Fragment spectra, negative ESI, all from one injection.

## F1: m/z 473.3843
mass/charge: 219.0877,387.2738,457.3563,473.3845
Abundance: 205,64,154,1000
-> Tentative composition C27H53O6-. This ion alone may not settle the call. Retention 600 s.
Annotated peaks: 473.3845 = C27H53O6- precursor | 387.2738 = C21H39O6- (C6H14 lost) | 219.0877 = C9H15O6-

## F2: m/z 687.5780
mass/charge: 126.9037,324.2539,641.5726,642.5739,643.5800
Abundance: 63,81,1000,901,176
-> Reads as inorganic or metal-containing ion. Retention 600 s.

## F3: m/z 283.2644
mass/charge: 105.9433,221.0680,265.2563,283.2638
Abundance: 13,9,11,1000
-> Tentative composition C18H35O2-. A better scan would help confirm this. Retention 601 s.

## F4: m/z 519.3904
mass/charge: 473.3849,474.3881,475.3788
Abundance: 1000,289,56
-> Tentative composition C28H55O8-. Retention 601 s.
Annotated peaks: 473.3849 = C27H53O6- (CH2O2 lost)

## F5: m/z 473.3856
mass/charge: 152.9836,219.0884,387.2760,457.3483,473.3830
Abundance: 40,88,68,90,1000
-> Tentative composition C27H53O6-. This ion alone may not settle the call. Retention 602 s.
Annotated peaks: 473.3830 = C27H53O6- precursor | 387.2760 = C21H39O6- (C6H14 lost) | 219.0884 = C9H15O6-

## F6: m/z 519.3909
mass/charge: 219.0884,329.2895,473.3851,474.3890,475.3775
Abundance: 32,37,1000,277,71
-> Tentative composition C28H55O8-. Retention 604 s.
Annotated peaks: 473.3851 = C27H53O6- (CH2O2 lost)

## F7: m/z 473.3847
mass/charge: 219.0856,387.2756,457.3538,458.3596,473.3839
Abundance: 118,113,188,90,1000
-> Tentative composition C27H53O6-. This ion alone may not settle the call. Retention 604 s.
Annotated peaks: 473.3839 = C27H53O6- precursor | 457.3538 = C26H49O6- (CH4 lost) | 387.2756 = C21H39O6- (C6H14 lost)

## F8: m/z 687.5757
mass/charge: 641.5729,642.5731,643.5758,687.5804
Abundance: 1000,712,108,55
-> Reads as inorganic or metal-containing ion. Retention 606 s.

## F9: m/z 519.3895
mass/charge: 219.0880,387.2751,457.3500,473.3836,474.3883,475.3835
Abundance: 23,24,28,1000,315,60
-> Ion formula C28H55O8-; adduct and structure open. A better scan would help confirm this. Retention 608 s.
Annotated peaks: 473.3836 = C27H53O6- (CH2O2 lost)

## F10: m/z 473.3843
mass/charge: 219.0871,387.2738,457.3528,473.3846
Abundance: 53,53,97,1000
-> Tentative composition C27H53O6-. This ion alone may not settle the call. Retention 608 s.
Annotated peaks: 473.3846 = C27H53O6- precursor | 457.3528 = C26H49O6- (CH4 lost) | 387.2738 = C21H39O6- (C6H14 lost) | 219.0871 = C9H15O6-

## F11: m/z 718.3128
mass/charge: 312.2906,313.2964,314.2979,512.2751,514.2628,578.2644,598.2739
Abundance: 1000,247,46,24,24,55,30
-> No confident match or formula. Retention 609 s.

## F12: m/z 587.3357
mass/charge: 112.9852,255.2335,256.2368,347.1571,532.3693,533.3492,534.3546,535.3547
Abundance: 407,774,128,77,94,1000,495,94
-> Ranked ion formulas (unconfirmed): C31H52ClO8- 0.22. Retention 609 s.

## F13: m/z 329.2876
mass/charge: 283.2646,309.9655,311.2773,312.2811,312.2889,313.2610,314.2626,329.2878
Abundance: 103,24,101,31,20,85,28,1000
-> Tentative composition C20H41OS-. A better scan would help confirm this. Retention 611 s.

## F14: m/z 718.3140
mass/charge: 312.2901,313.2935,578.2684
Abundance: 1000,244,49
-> Unassigned. Retention 613 s.

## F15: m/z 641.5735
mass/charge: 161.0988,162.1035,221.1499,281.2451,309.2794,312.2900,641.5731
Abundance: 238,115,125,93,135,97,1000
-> Tentative composition C39H77O6-. A better scan would help confirm this. Retention 613 s.

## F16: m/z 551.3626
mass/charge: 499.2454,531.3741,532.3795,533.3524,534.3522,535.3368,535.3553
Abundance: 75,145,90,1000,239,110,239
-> Losses from the precursor: H2O to 533.3524. Ranked ion formulas (unconfirmed): C31H52ClN2O4- 0.28. Retention 613 s.

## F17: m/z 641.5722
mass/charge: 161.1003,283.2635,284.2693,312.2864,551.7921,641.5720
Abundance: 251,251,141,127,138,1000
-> Tentative composition C39H77O6-. Retention 615 s.

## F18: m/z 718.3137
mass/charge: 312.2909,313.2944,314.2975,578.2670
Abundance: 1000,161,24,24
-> Ranked ion formulas (unconfirmed): C40H46F2N3O5S- 0.23. Retention 615 s.

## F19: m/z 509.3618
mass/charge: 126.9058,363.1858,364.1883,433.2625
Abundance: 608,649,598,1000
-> Tentative composition C27H54ClO6-. This ion alone may not settle the call. Some main peaks are unassigned, so the spectrum may be mixed. Retention 616 s.

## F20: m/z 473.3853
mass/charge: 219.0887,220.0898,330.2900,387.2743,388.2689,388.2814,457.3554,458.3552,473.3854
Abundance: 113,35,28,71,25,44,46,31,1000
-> Tentative composition C27H53O6-. A better scan would help confirm this. Retention 616 s.

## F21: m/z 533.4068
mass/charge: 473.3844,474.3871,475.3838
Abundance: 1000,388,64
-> Tentative composition C29H57O8-. This ion alone may not settle the call. Retention 617 s.
Annotated peaks: 473.3844 = C27H53O6- (C2H4O2 lost)

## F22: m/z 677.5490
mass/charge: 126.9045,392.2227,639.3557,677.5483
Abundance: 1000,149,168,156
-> Reads as inorganic or metal-containing ion. A better scan would help confirm this. Retention 617 s.

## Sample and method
Mass spectrometer: Bruker timsTOF
Sample: run type: blank
Data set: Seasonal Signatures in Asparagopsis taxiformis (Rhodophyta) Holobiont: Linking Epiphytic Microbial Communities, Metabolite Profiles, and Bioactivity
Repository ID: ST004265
